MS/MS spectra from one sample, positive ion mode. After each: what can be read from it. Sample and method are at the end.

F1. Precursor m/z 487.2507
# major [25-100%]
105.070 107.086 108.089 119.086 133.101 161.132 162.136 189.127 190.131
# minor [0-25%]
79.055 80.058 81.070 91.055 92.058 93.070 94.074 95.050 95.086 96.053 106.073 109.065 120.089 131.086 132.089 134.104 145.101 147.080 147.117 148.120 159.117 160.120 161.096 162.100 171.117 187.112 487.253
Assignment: Fragments with one fitting formula: 161.132 C12H17+, 147.117 C11H15+, 133.101 C10H13+, 131.086 C10H11+, 119.086 C9H11+, 107.086 C8H11+, 105.070 C8H9+, 95.050 C6H7O+, 93.070 C7H9+, 91.055 C7H7+, 81.070 C6H9+, 79.055 C6H7+. No formula scored well. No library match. Retention time: 634 s.

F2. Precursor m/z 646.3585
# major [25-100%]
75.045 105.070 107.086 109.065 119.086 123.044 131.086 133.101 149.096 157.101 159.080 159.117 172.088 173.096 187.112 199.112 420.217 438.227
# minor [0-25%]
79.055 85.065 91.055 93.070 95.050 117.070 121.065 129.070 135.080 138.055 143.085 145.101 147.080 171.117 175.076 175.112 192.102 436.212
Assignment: Tentative formulas, best first: C35H52NO10+, score 0.71. The first would be C35H48O10 as [M+NH4]+. Under C35H52NO10+: fragments: 438.227 C26H32NO5+, 199.112 C14H15O+, 192.102 C11H14NO2+, 187.112 C13H15O+, 175.112 C12H15O+, 175.076 C11H11O2+, 173.096 C12H13O+, 171.117 C13H15+, 159.117 C12H15+, 159.080 C11H11O+, 157.101 C12H13+, 149.096 C10H13O+, 147.080 C10H11O+, 145.101 C11H13+, 143.085 C11H11+, 135.080 C9H11O+, 133.101 C10H13+, 131.086 C10H11+, 129.070 C10H9+, 123.044 C7H7O2+, 121.065 C8H9O+, 119.086 C9H11+, 117.070 C9H9+, 109.065 C7H9O+, 107.086 C8H11+, 105.070 C8H9+, 95.050 C6H7O+, 93.070 C7H9+, 91.055 C7H7+, 85.065 C5H9O+, 79.055 C6H7+, 75.045 C3H7O2+. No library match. Retention time: 626 s.

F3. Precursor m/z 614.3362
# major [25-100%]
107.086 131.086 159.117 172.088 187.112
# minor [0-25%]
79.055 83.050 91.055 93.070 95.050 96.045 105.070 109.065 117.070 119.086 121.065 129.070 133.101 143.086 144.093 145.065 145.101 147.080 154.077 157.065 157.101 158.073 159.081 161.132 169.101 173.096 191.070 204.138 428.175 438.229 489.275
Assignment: Fragments with one fitting formula: 169.101 C13H13+, 161.132 C12H17+, 159.117 C12H15+, 157.101 C12H13+, 145.101 C11H13+, 143.086 C11H11+, 133.101 C10H13+, 131.086 C10H11+, 129.070 C10H9+, 121.065 C8H9O+, 119.086 C9H11+, 117.070 C9H9+, 109.065 C7H9O+, 107.086 C8H11+, 105.070 C8H9+, 96.045 C5H6NO+, 95.050 C6H7O+, 93.070 C7H9+, 91.055 C7H7+, 83.050 C5H7O+, 79.055 C6H7+. Tentative formulas, best first: C27H52NO14+, score 0.23. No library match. Retention time: 618 s.

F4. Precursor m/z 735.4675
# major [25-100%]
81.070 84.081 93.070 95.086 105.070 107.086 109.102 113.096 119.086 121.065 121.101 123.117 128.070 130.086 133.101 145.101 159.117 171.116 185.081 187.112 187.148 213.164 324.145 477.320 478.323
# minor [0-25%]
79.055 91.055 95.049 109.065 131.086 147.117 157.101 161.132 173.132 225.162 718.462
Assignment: Fragments with one fitting formula: 161.132 C12H17+, 159.117 C12H15+, 157.101 C12H13+, 147.117 C11H15+, 145.101 C11H13+, 133.101 C10H13+, 131.086 C10H11+, 130.086 C6H12NO2+, 128.070 C6H10NO2+, 123.117 C9H15+, 121.101 C9H13+, 121.065 C8H9O+, 119.086 C9H11+, 113.096 C7H13O+, 109.102 C8H13+, 109.065 C7H9O+, 107.086 C8H11+, 105.070 C8H9+, 95.086 C7H11+, 95.049 C6H7O+, 93.070 C7H9+, 91.055 C7H7+, 84.081 C5H10N+, 81.070 C6H9+, 79.055 C6H7+. Commonly read as 91.055 (benzyl or tropylium), 84.081 (lysine or pipecolate immonium), though other structures fit. No formula scored well. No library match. Retention time: 643 s.

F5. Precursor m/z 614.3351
# major [25-100%]
107.086 [C8H11+] 131.086 [C10H11+] 159.117 [C12H15+] 172.088 [C12H12O+•] 187.112 [C13H15O+]
# minor [0-25%]
79.055 [C6H7+] 85.065 [C5H9O+] 91.055 [C7H7+] 93.070 [C7H9+] 95.050 [C6H7O+] 105.070 [C8H9+] 109.065 [C7H9O+] 117.070 [C9H9+] 119.086 [C9H11+] 121.065 [C8H9O+] 127.075 [C7H11O2+] 129.070 [C10H9+] 133.101 [C10H13+] 141.070 [C11H9+] 143.086 [C11H11+] 144.093 [C11H12+•] 145.065 [C10H9O+] 145.101 [C11H13+] 147.080 [C10H11O+] 149.060 [C9H9O2+] 154.078 157.065 [C11H9O+] 157.101 [C12H13+] 158.073 159.081 [C11H11O+] 161.133 [C12H17+] 169.101 [C13H13+] 204.138 [C13H18NO+] 420.217 [C26H30NO4+ (loss of C8H18O5)] 428.175 438.229 [C26H32NO5+ (loss of C8H16O4)]
Assignment: Best ion formula, uncertain: C34H48NO9+. Retention time: 619 s.

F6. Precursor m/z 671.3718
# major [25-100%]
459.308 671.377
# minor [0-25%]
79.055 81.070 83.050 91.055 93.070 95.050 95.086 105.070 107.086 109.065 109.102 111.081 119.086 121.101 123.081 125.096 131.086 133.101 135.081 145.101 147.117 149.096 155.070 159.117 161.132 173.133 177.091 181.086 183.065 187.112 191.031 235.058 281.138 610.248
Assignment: Fragments with one fitting formula: 173.133 C13H17+, 161.132 C12H17+, 159.117 C12H15+, 155.070 C8H11O3+, 149.096 C10H13O+, 147.117 C11H15+, 145.101 C11H13+, 135.081 C9H11O+, 133.101 C10H13+, 131.086 C10H11+, 125.096 C8H13O+, 123.081 C8H11O+, 121.101 C9H13+, 119.086 C9H11+, 111.081 C7H11O+, 109.102 C8H13+, 109.065 C7H9O+, 107.086 C8H11+, 105.070 C8H9+, 95.086 C7H11+, 95.050 C6H7O+, 93.070 C7H9+, 91.055 C7H7+, 83.050 C5H7O+, 81.070 C6H9+, 79.055 C6H7+. No formula scored well. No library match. Retention time: 634 s.

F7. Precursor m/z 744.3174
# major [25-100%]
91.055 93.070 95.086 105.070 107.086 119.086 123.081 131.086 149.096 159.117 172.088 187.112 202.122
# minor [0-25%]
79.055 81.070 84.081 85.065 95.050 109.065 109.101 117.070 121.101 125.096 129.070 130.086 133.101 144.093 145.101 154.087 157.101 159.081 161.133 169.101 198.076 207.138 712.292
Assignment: Precursor loses CH4O to 712.292. Fragments with one fitting formula: 169.101 C13H13+, 161.133 C12H17+, 159.117 C12H15+, 157.101 C12H13+, 154.087 C8H12NO2+, 149.096 C10H13O+, 145.101 C11H13+, 133.101 C10H13+, 131.086 C10H11+, 130.086 C6H12NO2+, 129.070 C10H9+, 125.096 C8H13O+, 123.081 C8H11O+, 121.101 C9H13+, 119.086 C9H11+, 117.070 C9H9+, 109.101 C8H13+, 109.065 C7H9O+, 107.086 C8H11+, 105.070 C8H9+, 95.086 C7H11+, 95.050 C6H7O+, 93.070 C7H9+, 91.055 C7H7+, 85.065 C5H9O+, 81.070 C6H9+, 79.055 C6H7+. Commonly read as 91.055 (benzyl or tropylium), though other structures fit. Tentative formulas, best first: C45H46NO9+, score 0.21. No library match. Retention time: 632 s.

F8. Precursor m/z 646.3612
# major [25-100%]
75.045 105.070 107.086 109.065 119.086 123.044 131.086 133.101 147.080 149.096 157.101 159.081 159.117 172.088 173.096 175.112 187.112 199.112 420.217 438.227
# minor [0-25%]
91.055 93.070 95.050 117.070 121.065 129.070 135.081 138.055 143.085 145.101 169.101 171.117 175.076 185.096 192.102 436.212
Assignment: Fragments with one fitting formula: 171.117 C13H15+, 169.101 C13H13+, 159.117 C12H15+, 157.101 C12H13+, 149.096 C10H13O+, 145.101 C11H13+, 143.085 C11H11+, 138.055 C7H8NO2+, 135.081 C9H11O+, 133.101 C10H13+, 131.086 C10H11+, 129.070 C10H9+, 123.044 C7H7O2+, 121.065 C8H9O+, 119.086 C9H11+, 117.070 C9H9+, 109.065 C7H9O+, 107.086 C8H11+, 105.070 C8H9+, 95.050 C6H7O+, 93.070 C7H9+, 91.055 C7H7+. Commonly read as 91.055 (benzyl or tropylium), though other structures fit. No formula scored well. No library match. Retention time: 626 s.

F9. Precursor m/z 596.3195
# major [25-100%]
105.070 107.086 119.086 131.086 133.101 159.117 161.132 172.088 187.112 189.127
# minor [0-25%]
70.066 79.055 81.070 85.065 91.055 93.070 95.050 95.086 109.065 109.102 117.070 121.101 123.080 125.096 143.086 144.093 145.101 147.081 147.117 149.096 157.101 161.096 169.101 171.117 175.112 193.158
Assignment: Fragments with one fitting formula: 171.117 C13H15+, 169.101 C13H13+, 161.132 C12H17+, 159.117 C12H15+, 157.101 C12H13+, 149.096 C10H13O+, 147.117 C11H15+, 145.101 C11H13+, 143.086 C11H11+, 133.101 C10H13+, 131.086 C10H11+, 125.096 C8H13O+, 123.080 C8H11O+, 121.101 C9H13+, 119.086 C9H11+, 117.070 C9H9+, 109.102 C8H13+, 109.065 C7H9O+, 107.086 C8H11+, 105.070 C8H9+, 95.086 C7H11+, 95.050 C6H7O+, 93.070 C7H9+, 91.055 C7H7+, 85.065 C5H9O+, 81.070 C6H9+, 79.055 C6H7+, 70.066 C4H8N+. Tentative formulas, best first: C32H47NNaO8+, score 0.11. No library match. Retention time: 636 s.

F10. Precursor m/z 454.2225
# major [25-100%]
93.070 [C7H9+] 105.070 [C8H9+] 107.086 [C8H11+] 119.086 [C9H11+] 161.133 [C12H17+] 189.127 [C13H17O+] 343.163
# minor [0-25%]
79.055 [C6H7+] 81.070 [C6H9+] 91.055 [C7H7+] 95.050 [C6H7O+] 95.086 [C7H11+] 109.065 [C7H9O+] 109.101 [C8H13+] 117.070 121.101 131.086 [C10H11+] 133.101 [C10H13+] 144.093 145.101 [C11H13+] 147.080 [C10H11O+] 147.117 [C11H15+] 152.034 [C7H6NO3+] 159.081 159.117 [C12H15+] 161.096 [C11H13O+] 171.117 [C13H15+] 172.088 [C12H12O+•] 187.112 [C13H15O+] 188.068 196.094 218.118 297.158 348.144 [C18H22NO6+ (loss of C8H10)] 406.196 424.207
Assignment: Ion formula C26H32NO6+; adduct and structure open. A better scan would help confirm this. Retention time: 644 s.

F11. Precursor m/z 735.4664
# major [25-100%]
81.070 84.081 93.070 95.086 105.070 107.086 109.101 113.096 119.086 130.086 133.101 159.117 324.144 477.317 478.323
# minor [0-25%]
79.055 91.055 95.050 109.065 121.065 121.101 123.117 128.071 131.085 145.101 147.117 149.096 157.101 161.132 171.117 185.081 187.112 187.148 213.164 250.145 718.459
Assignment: Fragments with one fitting formula: 171.117 C13H15+, 161.132 C12H17+, 159.117 C12H15+, 157.101 C12H13+, 149.096 C10H13O+, 147.117 C11H15+, 145.101 C11H13+, 133.101 C10H13+, 131.085 C10H11+, 130.086 C6H12NO2+, 128.071 C6H10NO2+, 123.117 C9H15+, 121.101 C9H13+, 121.065 C8H9O+, 119.086 C9H11+, 113.096 C7H13O+, 109.101 C8H13+, 109.065 C7H9O+, 107.086 C8H11+, 105.070 C8H9+, 95.086 C7H11+, 95.050 C6H7O+, 93.070 C7H9+, 91.055 C7H7+, 84.081 C5H10N+, 81.070 C6H9+, 79.055 C6H7+. Commonly read as 91.055 (benzyl or tropylium), 84.081 (lysine or pipecolate immonium), though other structures fit. No formula scored well. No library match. Retention time: 641 s.

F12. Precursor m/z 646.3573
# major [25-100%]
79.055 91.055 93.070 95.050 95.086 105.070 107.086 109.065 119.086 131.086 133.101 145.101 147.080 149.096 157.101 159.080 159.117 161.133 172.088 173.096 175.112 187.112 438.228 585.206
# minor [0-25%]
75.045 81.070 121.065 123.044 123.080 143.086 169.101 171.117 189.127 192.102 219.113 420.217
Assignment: Fragments with one fitting formula: 171.117 C13H15+, 169.101 C13H13+, 161.133 C12H17+, 159.117 C12H15+, 157.101 C12H13+, 149.096 C10H13O+, 147.080 C10H11O+, 145.101 C11H13+, 143.086 C11H11+, 133.101 C10H13+, 131.086 C10H11+, 123.080 C8H11O+, 123.044 C7H7O2+, 121.065 C8H9O+, 119.086 C9H11+, 109.065 C7H9O+, 107.086 C8H11+, 105.070 C8H9+, 95.086 C7H11+, 95.050 C6H7O+, 93.070 C7H9+, 91.055 C7H7+, 81.070 C6H9+, 79.055 C6H7+. Commonly read as 91.055 (benzyl or tropylium), though other structures fit. No formula scored well. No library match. Retention time: 628 s.

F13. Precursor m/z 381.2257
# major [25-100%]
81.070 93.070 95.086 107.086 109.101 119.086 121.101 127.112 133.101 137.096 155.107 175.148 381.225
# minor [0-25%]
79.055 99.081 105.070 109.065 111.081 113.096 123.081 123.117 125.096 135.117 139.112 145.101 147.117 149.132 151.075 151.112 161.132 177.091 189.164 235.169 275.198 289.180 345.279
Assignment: Precursor loses C6H10O4 to 235.169. Fragments with one fitting formula: 161.132 C12H17+, 155.107 C9H15O2+, 151.112 C10H15O+, 149.132 C11H17+, 147.117 C11H15+, 145.101 C11H13+, 139.112 C9H15O+, 137.096 C9H13O+, 135.117 C10H15+, 133.101 C10H13+, 127.112 C8H15O+, 125.096 C8H13O+, 123.117 C9H15+, 123.081 C8H11O+, 121.101 C9H13+, 119.086 C9H11+, 113.096 C7H13O+, 111.081 C7H11O+, 109.101 C8H13+, 109.065 C7H9O+, 107.086 C8H11+, 105.070 C8H9+, 99.081 C6H11O+, 95.086 C7H11+, 93.070 C7H9+, 81.070 C6H9+, 79.055 C6H7+. Tentative formulas, best first: C21H33O6+, score 0.22. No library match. Retention time: 637 s.

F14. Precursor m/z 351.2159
# major [25-100%]
79.055 [C6H7+] 81.070 [C6H9+] 83.086 [C6H11+] 93.070 [C7H9+] 95.086 [C7H11+] 107.086 [C8H11+] 109.102 [C8H13+] 119.086 [C9H11+] 121.101 [C9H13+] 135.117 [C10H15+] 165.055 [C9H9O3+ (loss of C9H23NaO2)] 215.011 335.220
# minor [0-25%]
91.055 [C7H7+] 95.050 [C6H7O+] 97.065 [C6H9O+] 97.102 [C7H13+] 105.070 [C8H9+] 109.065 [C7H9O+] 111.081 [C7H11O+] 123.081 [C8H11O+] 123.117 [C9H15+] 127.112 [C8H15O+] 131.086 [C10H11+] 133.101 [C10H13+] 137.096 [C9H13O+] 137.132 [C10H17+] 145.101 [C11H13+] 147.117 [C11H15+] 149.133 [C11H17+] 159.117 [C12H15+ (loss of C6H17NaO5)] 194.118 261.221 275.273 279.232 285.052
Assignment: Best ion formula, uncertain: C18H32NaO5+. Retention time: 625 s.

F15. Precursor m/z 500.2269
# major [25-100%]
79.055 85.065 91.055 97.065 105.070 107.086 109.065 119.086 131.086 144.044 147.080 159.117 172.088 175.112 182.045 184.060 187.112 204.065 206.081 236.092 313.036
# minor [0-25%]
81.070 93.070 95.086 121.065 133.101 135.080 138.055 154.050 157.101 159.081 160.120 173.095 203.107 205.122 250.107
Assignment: Fragments with one fitting formula: 159.117 C12H15+, 157.101 C12H13+, 154.050 C7H8NO3+, 138.055 C7H8NO2+, 135.080 C9H11O+, 133.101 C10H13+, 131.086 C10H11+, 121.065 C8H9O+, 119.086 C9H11+, 109.065 C7H9O+, 107.086 C8H11+, 105.070 C8H9+, 97.065 C6H9O+, 95.086 C7H11+, 93.070 C7H9+, 91.055 C7H7+, 85.065 C5H9O+, 81.070 C6H9+, 79.055 C6H7+. Commonly read as 91.055 (benzyl or tropylium), though other structures fit. Tentative formulas, best first: C27H34NO8+, score 0.42. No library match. Retention time: 622 s.

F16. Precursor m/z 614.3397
# major [25-100%]
107.086 [C8H11+] 131.086 [C10H11+] 159.117 [C12H15+] 172.088 [C12H12O+•] 187.112 [C13H15O+]
# minor [0-25%]
79.055 [C6H7+] 81.070 [C6H9+] 91.055 [C7H7+] 93.070 [C7H9+] 95.050 [C6H7O+] 95.086 [C7H11+] 105.070 [C8H9+] 109.065 [C7H9O+] 117.070 [C9H9+] 119.086 [C9H11+] 121.065 [C8H9O+] 127.075 [C7H11O2+] 129.070 [C10H9+] 133.101 [C10H13+] 135.080 [C9H11O+] 143.086 [C11H11+] 144.093 [C11H12+•] 145.065 [C10H9O+] 145.101 [C11H13+] 147.080 [C10H11O+] 149.096 [C10H13O+] 154.077 157.065 [C11H9O+] 157.101 [C12H13+] 158.072 159.081 [C11H11O+] 161.132 [C12H17+] 169.101 [C13H13+] 428.175 471.263 489.274
Assignment: Best ion formula, uncertain: C28H48N5O10+. Another ion of the same compound would help confirm this. Retention time: 617 s.

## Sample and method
Organism listed for the study: Streptomyces
Instrument: Q Exactive
Study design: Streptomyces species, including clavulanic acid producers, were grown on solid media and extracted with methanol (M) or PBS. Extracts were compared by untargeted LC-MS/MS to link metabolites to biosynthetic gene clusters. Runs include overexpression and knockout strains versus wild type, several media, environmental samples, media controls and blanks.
Genotype: wild type
Extract: methanol
Medium: MYM
Title: Comparative genomics metabolomics analysis of Streptomyces species
Repository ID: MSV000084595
